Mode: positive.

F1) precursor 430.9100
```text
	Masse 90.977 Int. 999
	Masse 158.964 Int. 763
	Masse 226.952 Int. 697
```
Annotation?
Likely inorganic or metal-containing ion. Retention 389 s.

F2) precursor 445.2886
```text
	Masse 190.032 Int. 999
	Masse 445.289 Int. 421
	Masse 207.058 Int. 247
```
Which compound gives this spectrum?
Tentative formulas, best first: C26H41N2O2S+ (83% of fragment height). Retention 359 s.

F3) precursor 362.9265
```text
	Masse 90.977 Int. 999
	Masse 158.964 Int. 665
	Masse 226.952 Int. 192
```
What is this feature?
Likely inorganic or metal-containing ion. Retention 387 s.

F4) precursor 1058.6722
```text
	Masse 1058.673 Int. 999 "C53H93N7NaO13+ precursor"
	Masse 391.268 Int. 307
	Masse 481.263 Int. 153
	Masse 320.231 Int. 149 "C16H31N3NaO2+"
	Masse 594.348 Int. 88
	Masse 365.252 Int. 74
	Masse 707.430 Int. 70
	Masse 742.508 Int. 68
	Masse 463.252 Int. 65
	Masse 671.470 Int. 55
	Masse 814.494 Int. 52
	Masse 267.167 Int. 36 "C9H23N4O5+"
	Masse 832.505 Int. 34
	Masse 368.179 Int. 32
	Masse 375.275 Int. 30
	Masse 945.591 Int. 28
	Masse 366.238 Int. 26
	Masse 572.407 Int. 25
	Masse 374.232 Int. 24
	Masse 348.227 Int. 18
	Masse 716.495 Int. 17
	Masse 154.084 Int. 15
```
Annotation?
C53H93N7NaO13+; most likely C53H93N7O13 as [M+Na]+. No structure assigned. Likely class: Peptidomimetics. Retention 350 s.
Chance of each structure for C53H93N7O13 [M+Na]+: Surfactin C, CC(C)CCCCCCCCCC1CC(O)=NC(CCC(=O)O)C(O)=NC(CC(C)C)C(O)=NC(CC(C)C)C(O)=NC(C(C)C)C(O)=NC(CC(=O)O)C(O)=NC(CC(C)C)C(O)=NC(CC(C)C)C(=O)O1 (30%); CC(C)CCCCCCCCCCC1OC(=O)C(CC(C)C)NC(=O)C(CC(C)C)NC(=O)C(CC(=O)O)NC(=O)C(C(C)C)NC(=O)C(CC(C)C)NC(=O)C(CC(C)C)NC(=O)C(CCC(=O)O)NC1=O (10%); CCCCCCCCCCCCC1CC(=O)NC(CCC(=O)O)C(=O)NC(CC(C)C)C(=O)NC(CC(C)C)C(=O)NC(C(C)C)C(=O)NC(CC(=O)O)C(=O)NC(CC(C)C)C(=O)NC(CC(C)C)C(=O)O1 (10%); CCC(C)CCCCCCCCC1CC(O)=NC(CCC(=O)O)C(O)=NC(CC(C)C)C(O)=NC(CC(C)C)C(O)=NC(C(C)C)C(O)=NC(CC(=O)O)C(O)=NC(CC(C)C)C(O)=NC(CC(C)C)C(=O)O1 (6%); CCC(C)CCCCCCCCC1CC(=O)NC(CCC(=O)O)C(=O)NC(CC(C)C)C(=O)NC(CC(C)C)C(=O)NC(C(C)C)C(=O)NC(CC(=O)O)C(=O)NC(CC(C)C)C(=O)NC(C(C)CC)C(=O)O1 (6%); none of these (38%)

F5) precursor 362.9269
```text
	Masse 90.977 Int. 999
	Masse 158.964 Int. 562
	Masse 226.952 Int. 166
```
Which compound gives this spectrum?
Reads as salt cluster ion (C5H5O10Na6+). Retention 382 s.

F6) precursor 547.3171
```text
	Masse 247.087 Int. 999 "C16H11N2O+"
	Masse 291.076 Int. 809 "C17H11N2O3+"
	Masse 275.081 Int. 346 "C17H11N2O2+"
	Masse 547.319 Int. 318 "C33H43N2O5+ precursor"
	Masse 529.307 Int. 90 "C33H41N2O4+ (loss of H2O)"
	Masse 247.061 Int. 36
```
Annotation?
Best ion formula, uncertain: C33H43N2O5+. Retention 374 s.

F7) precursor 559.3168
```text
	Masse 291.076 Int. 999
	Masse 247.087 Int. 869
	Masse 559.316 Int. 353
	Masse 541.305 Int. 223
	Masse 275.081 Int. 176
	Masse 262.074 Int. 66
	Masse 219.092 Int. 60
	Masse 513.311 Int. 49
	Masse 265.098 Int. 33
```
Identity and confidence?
Tentative formulas, best first: C34H43N2O5+ (91% of fragment height). Under C34H43N2O5+: main product ions: 541.305 C34H41N2O4+, 513.311 C33H41N2O3+, 291.076 C17H11N2O3+, 275.081 C17H11N2O2+, 247.087 C16H11N2O+, 219.092 C15H11N2+. Retention 368 s.

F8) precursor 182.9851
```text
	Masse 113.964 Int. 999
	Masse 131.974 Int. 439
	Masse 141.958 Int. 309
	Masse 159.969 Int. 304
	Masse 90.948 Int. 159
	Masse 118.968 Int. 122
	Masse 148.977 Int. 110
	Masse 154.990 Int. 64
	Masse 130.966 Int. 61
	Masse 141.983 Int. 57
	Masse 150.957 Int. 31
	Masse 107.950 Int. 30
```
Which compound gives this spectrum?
Likely inorganic or metal-containing ion. Retention 355 s.

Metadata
Organism or sample type: Bacillus subtilis
Acquired on: Q Exactive
Study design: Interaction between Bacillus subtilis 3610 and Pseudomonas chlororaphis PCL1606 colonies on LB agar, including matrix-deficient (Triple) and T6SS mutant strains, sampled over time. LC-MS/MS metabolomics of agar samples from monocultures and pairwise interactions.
Run details: genotype: wild type; time: 96 h; medium: LB agar
Study: Pseud Bac timecourse 2
Repository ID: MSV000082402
